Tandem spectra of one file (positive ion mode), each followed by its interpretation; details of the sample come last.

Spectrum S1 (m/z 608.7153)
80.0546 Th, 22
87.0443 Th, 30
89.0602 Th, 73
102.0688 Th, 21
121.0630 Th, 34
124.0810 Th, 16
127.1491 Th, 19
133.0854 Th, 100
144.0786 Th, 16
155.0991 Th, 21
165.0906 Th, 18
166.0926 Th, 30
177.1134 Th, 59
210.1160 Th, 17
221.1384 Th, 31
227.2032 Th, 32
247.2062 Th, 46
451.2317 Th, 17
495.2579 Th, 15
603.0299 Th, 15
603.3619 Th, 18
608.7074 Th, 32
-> By mass alone: 127.1491 C9H19+, 89.0602 C4H9O2+, 87.0443 C4H7O2+. Often a marker: 89.0602 (polyethylene glycol unit); isomers are possible. Retention time: 6.1 min.

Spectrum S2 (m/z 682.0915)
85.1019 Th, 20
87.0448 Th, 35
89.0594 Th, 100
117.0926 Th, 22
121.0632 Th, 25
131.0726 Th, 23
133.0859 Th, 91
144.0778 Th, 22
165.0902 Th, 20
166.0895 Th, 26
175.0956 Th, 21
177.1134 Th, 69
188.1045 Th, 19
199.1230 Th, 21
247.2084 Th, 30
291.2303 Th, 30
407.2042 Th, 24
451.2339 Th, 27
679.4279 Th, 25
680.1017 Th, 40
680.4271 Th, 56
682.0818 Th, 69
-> By mass alone: 89.0594 C4H9O2+, 87.0448 C4H7O2+, 85.1019 C6H13+. Often a marker: 89.0594 (polyethylene glycol unit); isomers are possible. Retention time: 6.1 min.

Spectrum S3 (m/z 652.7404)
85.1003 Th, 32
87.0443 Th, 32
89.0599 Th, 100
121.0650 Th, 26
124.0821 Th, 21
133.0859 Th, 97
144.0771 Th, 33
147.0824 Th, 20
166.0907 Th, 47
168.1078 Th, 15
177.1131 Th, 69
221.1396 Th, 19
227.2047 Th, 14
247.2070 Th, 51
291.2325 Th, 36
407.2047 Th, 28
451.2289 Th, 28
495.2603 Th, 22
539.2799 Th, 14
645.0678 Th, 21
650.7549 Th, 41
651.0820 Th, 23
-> By mass alone: 89.0599 C4H9O2+, 87.0443 C4H7O2+, 85.1003 C6H13+. Often a marker: 89.0599 (polyethylene glycol unit); isomers are possible. Retention time: 6.1 min.

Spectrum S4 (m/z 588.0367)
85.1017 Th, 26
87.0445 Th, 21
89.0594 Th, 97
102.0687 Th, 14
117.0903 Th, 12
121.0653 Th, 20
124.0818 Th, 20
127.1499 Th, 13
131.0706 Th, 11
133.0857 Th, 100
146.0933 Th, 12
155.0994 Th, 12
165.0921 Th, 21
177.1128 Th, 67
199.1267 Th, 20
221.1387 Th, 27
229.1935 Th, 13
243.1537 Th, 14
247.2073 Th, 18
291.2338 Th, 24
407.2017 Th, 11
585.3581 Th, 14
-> By mass alone: 131.0706 C6H11O3+, 121.0653 C8H9O+, 89.0594 C4H9O2+, 87.0445 C4H7O2+, 85.1017 C6H13+. Often a marker: 89.0594 (polyethylene glycol unit); isomers are possible. Retention time: 6.1 min.

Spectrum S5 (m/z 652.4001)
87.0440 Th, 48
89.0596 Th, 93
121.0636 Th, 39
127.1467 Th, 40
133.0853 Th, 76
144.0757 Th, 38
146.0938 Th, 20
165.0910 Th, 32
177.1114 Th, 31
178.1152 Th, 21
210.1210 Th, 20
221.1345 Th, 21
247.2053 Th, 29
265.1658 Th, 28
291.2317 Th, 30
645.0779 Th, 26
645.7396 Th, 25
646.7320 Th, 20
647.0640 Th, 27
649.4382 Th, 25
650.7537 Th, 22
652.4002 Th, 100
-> By mass alone: 89.0596 C4H9O2+, 87.0440 C4H7O2+. Often a marker: 89.0596 (polyethylene glycol unit); isomers are possible. Retention time: 6.1 min.

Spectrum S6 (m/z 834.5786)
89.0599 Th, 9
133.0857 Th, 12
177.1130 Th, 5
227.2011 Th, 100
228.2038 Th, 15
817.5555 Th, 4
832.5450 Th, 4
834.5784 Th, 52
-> [M+NH4]+ of C40H80O16; probably CCCCCCCCCCCC(=O)OCCOCCOCCOCCOCCOCCOCCOCCOCCOCCOCCOCCOCCOCCO or a near isomer. Class: Fatty Acyls. Retention time: 6.1 min.
Peak assignments: 89.0599 C4H9O2+ | 177.1130 C8H17O4+ | 227.2011 C14H27O2+ | 817.5555 C40H81O16+ loss of NH3 | 834.5784 C40H84NO16+ (precursor)
Ranked candidates for C40H80O16 [M+NH4]+: 76% CCCCCCCCCCCC(=O)OCCOCCOCCOCCOCCOCCOCCOCCOCCOCCOCCOCCOCCOCCO | 24% other

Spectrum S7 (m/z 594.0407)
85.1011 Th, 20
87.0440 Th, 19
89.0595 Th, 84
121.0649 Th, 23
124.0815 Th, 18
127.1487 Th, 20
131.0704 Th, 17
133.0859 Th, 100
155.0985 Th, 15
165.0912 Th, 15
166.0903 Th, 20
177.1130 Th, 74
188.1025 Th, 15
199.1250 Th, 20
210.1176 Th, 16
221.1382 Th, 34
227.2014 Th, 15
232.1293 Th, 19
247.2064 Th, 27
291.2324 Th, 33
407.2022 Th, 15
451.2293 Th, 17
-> By mass alone: 127.1487 C9H19+, 89.0595 C4H9O2+, 87.0440 C4H7O2+, 85.1011 C6H13+. Often a marker: 89.0595 (polyethylene glycol unit); isomers are possible. Retention time: 6.1 min.

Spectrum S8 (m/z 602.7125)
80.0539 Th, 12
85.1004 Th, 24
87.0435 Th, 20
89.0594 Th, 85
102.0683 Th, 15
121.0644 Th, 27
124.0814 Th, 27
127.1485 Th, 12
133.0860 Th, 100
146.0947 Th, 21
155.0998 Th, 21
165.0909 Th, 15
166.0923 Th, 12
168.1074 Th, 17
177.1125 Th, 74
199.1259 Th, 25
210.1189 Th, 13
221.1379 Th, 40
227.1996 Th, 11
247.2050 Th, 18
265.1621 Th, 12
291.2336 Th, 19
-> By mass alone: 127.1485 C9H19+, 89.0594 C4H9O2+, 87.0435 C4H7O2+, 85.1004 C6H13+. Often a marker: 89.0594 (polyethylene glycol unit); isomers are possible. Retention time: 6.1 min.

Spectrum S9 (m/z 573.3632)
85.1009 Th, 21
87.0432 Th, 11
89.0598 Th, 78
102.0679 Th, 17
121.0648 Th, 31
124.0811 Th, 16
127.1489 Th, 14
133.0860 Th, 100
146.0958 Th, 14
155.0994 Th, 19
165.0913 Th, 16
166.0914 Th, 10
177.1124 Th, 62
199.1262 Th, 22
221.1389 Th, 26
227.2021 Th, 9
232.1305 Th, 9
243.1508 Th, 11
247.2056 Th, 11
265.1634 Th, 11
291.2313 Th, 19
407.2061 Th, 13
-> Likely formula C30H52O10 ([M+H]+, ion C30H53O10+). Retention time: 6.1 min.
Peak assignments: 85.1009 C6H13+ | 87.0432 C4H7O2+ | 89.0598 C4H9O2+ | 121.0648 C8H9O+ | 127.1489 C9H19+ | 165.0913 C10H13O2+ | 177.1124 C8H17O4+ | 221.1389 C10H21O5+ | 227.2021 C14H27O2+ | 247.2056 C17H27O+ | 265.1634 C12H25O6+ | 291.2313 C19H31O2+

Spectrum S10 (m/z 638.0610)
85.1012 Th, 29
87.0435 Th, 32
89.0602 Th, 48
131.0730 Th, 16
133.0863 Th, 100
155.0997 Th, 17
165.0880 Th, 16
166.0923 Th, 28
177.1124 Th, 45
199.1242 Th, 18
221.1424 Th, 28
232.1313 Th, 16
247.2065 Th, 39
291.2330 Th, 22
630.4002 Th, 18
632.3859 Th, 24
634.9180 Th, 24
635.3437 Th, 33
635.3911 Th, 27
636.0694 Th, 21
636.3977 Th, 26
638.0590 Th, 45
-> By mass alone: 89.0602 C4H9O2+, 87.0435 C4H7O2+, 85.1012 C6H13+. Often a marker: 89.0602 (polyethylene glycol unit); isomers are possible. Retention time: 6.1 min.

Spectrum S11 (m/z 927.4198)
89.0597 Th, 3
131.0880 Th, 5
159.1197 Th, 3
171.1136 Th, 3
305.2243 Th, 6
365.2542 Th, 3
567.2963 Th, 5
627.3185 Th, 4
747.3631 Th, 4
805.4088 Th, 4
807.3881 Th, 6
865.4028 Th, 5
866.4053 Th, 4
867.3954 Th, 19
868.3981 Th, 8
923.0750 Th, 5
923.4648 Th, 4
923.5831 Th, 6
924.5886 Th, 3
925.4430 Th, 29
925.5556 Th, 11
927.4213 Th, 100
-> Tentative composition C43H68NaO20+. This scan alone may not settle the call. Retention time: 6.0 min.

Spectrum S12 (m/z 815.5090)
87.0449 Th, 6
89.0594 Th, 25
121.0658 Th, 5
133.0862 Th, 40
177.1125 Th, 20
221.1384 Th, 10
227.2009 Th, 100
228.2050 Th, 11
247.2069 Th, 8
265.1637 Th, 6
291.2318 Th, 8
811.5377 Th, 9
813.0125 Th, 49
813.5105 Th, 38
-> By mass alone: 121.0658 C8H9O+, 89.0594 C4H9O2+, 87.0449 C4H7O2+. Often a marker: 89.0594 (polyethylene glycol unit); isomers are possible. Retention time: 6.1 min.

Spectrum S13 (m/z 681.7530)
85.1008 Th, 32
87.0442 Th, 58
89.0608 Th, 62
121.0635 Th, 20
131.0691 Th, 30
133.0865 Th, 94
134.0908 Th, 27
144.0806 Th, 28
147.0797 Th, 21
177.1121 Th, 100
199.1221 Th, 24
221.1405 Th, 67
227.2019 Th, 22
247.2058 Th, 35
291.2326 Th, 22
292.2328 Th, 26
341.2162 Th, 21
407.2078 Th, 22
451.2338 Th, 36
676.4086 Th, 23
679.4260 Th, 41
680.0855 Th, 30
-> By mass alone: 144.0806 C10H10N+, 87.0442 C4H7O2+, 85.1008 C6H13+. Retention time: 6.1 min.

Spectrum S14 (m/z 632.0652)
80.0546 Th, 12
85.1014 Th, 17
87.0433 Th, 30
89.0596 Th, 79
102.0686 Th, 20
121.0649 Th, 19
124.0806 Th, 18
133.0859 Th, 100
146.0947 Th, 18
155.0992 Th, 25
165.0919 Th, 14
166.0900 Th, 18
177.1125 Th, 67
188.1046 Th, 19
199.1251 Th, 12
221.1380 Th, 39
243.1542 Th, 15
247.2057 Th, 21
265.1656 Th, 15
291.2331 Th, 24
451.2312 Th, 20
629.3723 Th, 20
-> By mass alone: 165.0919 C10H13O2+, 89.0596 C4H9O2+, 87.0433 C4H7O2+, 85.1014 C6H13+. Often a marker: 89.0596 (polyethylene glycol unit); isomers are possible. Retention time: 6.1 min.

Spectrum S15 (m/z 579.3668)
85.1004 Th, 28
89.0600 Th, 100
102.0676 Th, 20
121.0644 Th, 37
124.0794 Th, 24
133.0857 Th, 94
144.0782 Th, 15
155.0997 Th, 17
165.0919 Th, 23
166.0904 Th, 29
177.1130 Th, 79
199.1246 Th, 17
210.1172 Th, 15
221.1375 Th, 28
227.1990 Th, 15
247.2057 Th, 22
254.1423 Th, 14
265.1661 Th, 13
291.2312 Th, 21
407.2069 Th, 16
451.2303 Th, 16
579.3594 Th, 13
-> By mass alone: 165.0919 C10H13O2+, 89.0600 C4H9O2+, 85.1004 C6H13+. Often a marker: 89.0600 (polyethylene glycol unit); isomers are possible. Retention time: 6.1 min.

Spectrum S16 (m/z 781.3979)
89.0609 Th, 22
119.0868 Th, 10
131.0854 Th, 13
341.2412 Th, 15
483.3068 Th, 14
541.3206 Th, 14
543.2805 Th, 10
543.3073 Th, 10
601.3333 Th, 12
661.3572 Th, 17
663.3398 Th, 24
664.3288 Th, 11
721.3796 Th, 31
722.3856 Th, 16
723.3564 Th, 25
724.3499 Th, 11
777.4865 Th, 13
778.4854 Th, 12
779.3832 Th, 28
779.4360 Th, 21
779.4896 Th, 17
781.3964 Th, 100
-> Losses from the precursor: C2H4O2 to 721.3796, C6H12O6 to 601.3333. By mass alone: 131.0854 C10H11+. Retention time: 6.0 min.

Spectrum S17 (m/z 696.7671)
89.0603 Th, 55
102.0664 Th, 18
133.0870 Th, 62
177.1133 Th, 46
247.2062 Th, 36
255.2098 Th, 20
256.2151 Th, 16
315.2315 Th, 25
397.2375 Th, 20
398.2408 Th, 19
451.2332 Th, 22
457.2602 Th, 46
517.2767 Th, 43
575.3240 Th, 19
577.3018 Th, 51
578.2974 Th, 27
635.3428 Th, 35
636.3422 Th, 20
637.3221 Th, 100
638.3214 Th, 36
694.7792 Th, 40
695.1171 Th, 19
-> By mass alone: 89.0603 C4H9O2+. Often a marker: 89.0603 (polyethylene glycol unit); isomers are possible. Retention time: 6.1 min.

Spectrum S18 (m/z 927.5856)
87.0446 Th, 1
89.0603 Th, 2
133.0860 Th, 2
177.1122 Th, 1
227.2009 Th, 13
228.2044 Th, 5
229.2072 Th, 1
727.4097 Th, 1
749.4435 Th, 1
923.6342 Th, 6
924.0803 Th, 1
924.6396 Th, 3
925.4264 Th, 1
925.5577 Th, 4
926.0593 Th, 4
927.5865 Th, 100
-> Tentative composition C44H88NaO18+. This scan alone may not settle the call. Retention time: 6.1 min.

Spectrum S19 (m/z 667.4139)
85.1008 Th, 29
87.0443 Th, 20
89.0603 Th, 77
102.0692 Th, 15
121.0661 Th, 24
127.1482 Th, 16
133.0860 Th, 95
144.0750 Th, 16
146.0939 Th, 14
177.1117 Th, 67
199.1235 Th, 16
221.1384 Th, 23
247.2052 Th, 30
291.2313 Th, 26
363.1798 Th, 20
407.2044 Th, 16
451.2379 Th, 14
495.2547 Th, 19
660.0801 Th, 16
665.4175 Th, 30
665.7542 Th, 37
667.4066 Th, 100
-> By mass alone: 127.1482 C9H19+, 89.0603 C4H9O2+, 87.0443 C4H7O2+, 85.1008 C6H13+. Often a marker: 89.0603 (polyethylene glycol unit); isomers are possible. Retention time: 6.1 min.

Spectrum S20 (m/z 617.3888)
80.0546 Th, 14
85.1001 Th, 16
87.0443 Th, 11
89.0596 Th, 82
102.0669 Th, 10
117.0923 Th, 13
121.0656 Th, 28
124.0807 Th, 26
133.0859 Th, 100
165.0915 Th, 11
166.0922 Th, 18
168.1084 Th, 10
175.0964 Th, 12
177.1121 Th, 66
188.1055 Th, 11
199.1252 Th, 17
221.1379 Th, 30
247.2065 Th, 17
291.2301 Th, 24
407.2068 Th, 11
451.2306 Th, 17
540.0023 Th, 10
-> By mass alone: 121.0656 C8H9O+, 89.0596 C4H9O2+, 87.0443 C4H7O2+. Often a marker: 89.0596 (polyethylene glycol unit); isomers are possible. Retention time: 6.1 min.

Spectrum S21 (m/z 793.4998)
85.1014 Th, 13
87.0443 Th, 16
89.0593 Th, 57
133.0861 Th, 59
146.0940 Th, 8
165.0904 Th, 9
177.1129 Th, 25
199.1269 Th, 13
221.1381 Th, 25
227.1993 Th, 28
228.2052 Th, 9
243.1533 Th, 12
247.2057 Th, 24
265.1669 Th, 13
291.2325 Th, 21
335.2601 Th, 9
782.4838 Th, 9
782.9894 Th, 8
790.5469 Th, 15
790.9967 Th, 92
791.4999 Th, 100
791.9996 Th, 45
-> By mass alone: 89.0593 C4H9O2+, 87.0443 C4H7O2+, 85.1014 C6H13+. Often a marker: 89.0593 (polyethylene glycol unit); isomers are possible. Retention time: 6.1 min.

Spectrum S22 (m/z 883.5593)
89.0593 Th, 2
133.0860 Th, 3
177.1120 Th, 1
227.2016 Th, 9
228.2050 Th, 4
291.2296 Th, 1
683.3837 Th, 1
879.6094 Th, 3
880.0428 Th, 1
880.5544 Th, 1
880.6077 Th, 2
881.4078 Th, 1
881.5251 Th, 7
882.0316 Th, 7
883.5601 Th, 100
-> [M+Na]+ of C42H84O17; a weak lead is CCCCCCCCCCCC(=O)OCCOCCOCCOCCOCCOCCOCCOCCOCCOCCOCCOCCOCCOCCOCCO or something close to it. Retention time: 6.1 min.

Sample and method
Species: Homo sapiens
MS platform: maXis impact HD
Extract: 90% ethanol-water
Material: stool (fecal swab)
Method: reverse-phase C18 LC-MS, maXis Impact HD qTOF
Dataset: American Gut Phase 1 - Metabolomics
Tags: human, stool, fecal, metabolome
